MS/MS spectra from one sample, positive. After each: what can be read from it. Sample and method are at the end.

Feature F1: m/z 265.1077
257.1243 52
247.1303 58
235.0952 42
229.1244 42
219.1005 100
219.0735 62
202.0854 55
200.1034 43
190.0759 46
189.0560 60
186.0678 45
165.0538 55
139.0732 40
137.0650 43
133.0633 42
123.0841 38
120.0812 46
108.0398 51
Mass differences fit C2H5NO2 to 190.0759. Small ions: 120.0812 C8H10N+. Commonly read as 120.0812 (phenylalanine immonium), though other structures fit. Formula: undetermined. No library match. Observed at 85 s.

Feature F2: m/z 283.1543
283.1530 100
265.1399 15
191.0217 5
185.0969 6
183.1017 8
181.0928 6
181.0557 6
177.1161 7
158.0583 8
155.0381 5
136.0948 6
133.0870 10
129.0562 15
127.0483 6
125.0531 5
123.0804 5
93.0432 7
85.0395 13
The ion is C15H23O5+. This scan alone may not settle the call. Observed at 85 s.

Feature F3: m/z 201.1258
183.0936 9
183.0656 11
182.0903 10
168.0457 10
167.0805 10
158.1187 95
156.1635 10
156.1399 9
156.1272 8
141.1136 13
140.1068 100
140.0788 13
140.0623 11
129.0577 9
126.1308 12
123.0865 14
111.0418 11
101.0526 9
Formula: undetermined. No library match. Observed at 106 s.

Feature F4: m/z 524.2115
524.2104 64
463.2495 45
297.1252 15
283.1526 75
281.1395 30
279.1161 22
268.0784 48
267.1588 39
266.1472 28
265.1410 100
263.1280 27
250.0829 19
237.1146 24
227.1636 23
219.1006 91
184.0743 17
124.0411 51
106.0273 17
Formula: undetermined. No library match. Observed at 160 s.

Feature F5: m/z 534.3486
534.3459 98 C23H52NO12+ (precursor)
519.3316 5
518.3247 25
517.3218 100 C23H49O12+ loss of NH3
459.2781 6 C20H43O11+ loss of C3H9NO
309.1893 6
293.1319 7
291.1201 18
283.1753 5 C12H27O7+
267.1557 51
265.1649 7 C12H25O6+
191.1439 7 C13H19O+
181.0501 7 C9H9O4+
177.1111 22
137.0960 5 C9H13O+
133.0866 37
89.0594 27 C4H9O2+
87.0445 5 C4H7O2+
Best ion formula, uncertain: C23H52NO12+. This scan alone may not settle the call. Observed at 167 s.
Possible structures for C23H48O12 [M+NH4]+ (probability): COCCOCCOCCOCCOCCOCCOCCOCCOCCOCCOCCO, p=0.24; OCCOCCCOCCOCCOCCOCCOCCOCCOCCOCCOCCO (in silico), p=0.04; other, p=0.72

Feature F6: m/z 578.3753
578.3751 100 C25H56NO13+ (precursor)
563.3507 3
562.3507 12
561.3483 54 C25H53O13+ loss of NH3
455.2952 5
337.1631 3
323.2059 4
319.1514 4
305.1365 7
265.1677 5
265.1397 3
225.1448 3
221.1344 3
177.1122 17
139.0772 3
133.0851 26
89.0591 16 C4H9O2+
87.0433 3 C4H7O2+
Ion C25H56NO13+, likely [M+NH4]+ of C25H52O13; structure open. Class: Organooxygen compounds. Observed at 172 s.
Possible structures for C25H52O13 [M+NH4]+ (probability): OCCOCCOCCOCCOCCOCCCOCCOCCOCCOCCOCCOCCO (in silico), p=0.21; other, p=0.79

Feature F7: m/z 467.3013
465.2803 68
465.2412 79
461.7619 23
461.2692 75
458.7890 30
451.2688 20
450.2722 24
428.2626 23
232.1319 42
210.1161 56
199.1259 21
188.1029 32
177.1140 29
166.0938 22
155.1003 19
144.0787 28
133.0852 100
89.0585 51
Best ion formula, uncertain: C26H43O7+. This scan alone may not settle the call. Observed at 193 s.

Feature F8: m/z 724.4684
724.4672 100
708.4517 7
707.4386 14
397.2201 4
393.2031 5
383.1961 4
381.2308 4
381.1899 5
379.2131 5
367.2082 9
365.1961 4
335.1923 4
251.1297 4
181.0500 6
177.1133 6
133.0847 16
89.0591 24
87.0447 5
Small ions: 89.0591 C4H9O2+, 87.0447 C4H7O2+. Commonly read as 89.0591 (polyethylene glycol unit), though other structures fit. Formula: undetermined. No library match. Observed at 193 s.

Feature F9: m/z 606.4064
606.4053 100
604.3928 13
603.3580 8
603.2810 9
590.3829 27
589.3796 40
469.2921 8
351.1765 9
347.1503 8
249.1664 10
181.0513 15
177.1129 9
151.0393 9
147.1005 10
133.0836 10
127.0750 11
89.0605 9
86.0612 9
Best ion formula, uncertain: C27H60NO13+. This scan alone may not settle the call. Observed at 193 s.

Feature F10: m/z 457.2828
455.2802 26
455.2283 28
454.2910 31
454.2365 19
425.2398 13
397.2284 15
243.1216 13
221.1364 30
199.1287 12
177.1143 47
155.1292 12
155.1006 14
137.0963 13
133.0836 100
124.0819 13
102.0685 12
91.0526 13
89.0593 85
Best ion formula, uncertain: C21H45O8S+. Much of the strong signal is not assigned to this ion. Observed at 200 s.

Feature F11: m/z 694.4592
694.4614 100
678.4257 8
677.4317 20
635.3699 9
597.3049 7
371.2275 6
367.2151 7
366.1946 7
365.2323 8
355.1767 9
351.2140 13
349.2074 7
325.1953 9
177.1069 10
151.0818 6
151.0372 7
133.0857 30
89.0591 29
Mass differences fit NH3 to 677.4317. Small ions: 89.0591 C4H9O2+. Commonly read as 89.0591 (polyethylene glycol unit), though other structures fit. Formula: undetermined. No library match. Observed at 201 s.

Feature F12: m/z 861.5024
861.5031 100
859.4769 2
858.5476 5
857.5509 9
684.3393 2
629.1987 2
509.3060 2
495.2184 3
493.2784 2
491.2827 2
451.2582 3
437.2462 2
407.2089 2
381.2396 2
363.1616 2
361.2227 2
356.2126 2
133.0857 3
Formula: undetermined. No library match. Observed at 203 s.

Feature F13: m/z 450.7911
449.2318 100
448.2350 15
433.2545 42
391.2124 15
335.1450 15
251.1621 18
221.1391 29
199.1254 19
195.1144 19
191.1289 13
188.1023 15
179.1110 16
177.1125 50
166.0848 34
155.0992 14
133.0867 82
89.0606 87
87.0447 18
Small ions: 87.0447 C4H7O2+. Formula: undetermined. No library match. Observed at 205 s.

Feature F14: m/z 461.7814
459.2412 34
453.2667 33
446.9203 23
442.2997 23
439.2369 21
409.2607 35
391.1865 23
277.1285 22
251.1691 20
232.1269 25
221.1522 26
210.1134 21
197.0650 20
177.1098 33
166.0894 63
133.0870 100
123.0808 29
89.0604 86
Small ions: 123.0808 C8H11O+. Formula: undetermined. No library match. Observed at 206 s.

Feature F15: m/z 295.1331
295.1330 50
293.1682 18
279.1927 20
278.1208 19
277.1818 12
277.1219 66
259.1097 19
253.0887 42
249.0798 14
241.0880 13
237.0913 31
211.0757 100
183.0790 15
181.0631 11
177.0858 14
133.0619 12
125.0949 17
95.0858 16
Ion C19H19O3+, likely [M+H]+ of C19H18O3; structure open. Observed at 211 s.
